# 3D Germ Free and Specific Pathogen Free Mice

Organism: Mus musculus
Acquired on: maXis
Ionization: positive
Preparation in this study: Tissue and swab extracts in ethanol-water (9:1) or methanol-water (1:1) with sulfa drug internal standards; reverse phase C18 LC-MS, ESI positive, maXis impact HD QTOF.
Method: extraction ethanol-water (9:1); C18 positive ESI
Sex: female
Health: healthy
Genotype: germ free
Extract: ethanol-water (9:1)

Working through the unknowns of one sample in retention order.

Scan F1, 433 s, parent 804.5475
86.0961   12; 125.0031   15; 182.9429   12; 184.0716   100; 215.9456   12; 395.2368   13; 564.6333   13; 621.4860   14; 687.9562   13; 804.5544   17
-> Tentative composition C44H80NNaO8P+. Another ion of the same compound would help confirm this. (p = 0.51).
Peak assignments: 86.0961 C5H12N+; 804.5544 C44H80NNaO8P+ (precursor)

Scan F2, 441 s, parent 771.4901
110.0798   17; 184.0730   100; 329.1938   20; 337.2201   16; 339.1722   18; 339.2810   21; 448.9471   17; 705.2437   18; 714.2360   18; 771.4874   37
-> Tentatively the lipid PS 34:5 (C40H68NO10P, [M+NH4]+).

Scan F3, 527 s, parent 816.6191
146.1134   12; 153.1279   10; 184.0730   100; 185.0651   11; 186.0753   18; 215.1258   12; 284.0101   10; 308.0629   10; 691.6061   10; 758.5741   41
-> Tentative composition C47H88NNaO6P+. Another ion of the same compound would help confirm this.

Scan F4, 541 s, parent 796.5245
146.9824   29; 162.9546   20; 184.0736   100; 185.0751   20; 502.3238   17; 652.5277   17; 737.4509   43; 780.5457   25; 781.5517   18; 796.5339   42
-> Tentative composition C42H80KNO8P+. Another ion of the same compound would help confirm this.

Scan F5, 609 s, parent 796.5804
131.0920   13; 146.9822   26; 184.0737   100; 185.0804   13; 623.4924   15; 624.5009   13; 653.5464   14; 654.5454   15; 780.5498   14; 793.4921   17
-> Tentative composition C45H83NO8P+.
Peak assignments: 184.0737 C5H15NO4P+; 185.0804 C9H13O4+; 780.5498 C44H79NO8P+

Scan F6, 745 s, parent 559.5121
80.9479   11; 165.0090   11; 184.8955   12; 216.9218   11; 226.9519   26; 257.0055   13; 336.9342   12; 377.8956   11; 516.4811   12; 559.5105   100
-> Likely inorganic or metal-containing ion. (p = 0.65)

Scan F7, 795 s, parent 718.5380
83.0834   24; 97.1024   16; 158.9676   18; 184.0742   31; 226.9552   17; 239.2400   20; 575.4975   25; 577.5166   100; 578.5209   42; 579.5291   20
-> Ion formula C39H77NO8P+; adduct and structure open.
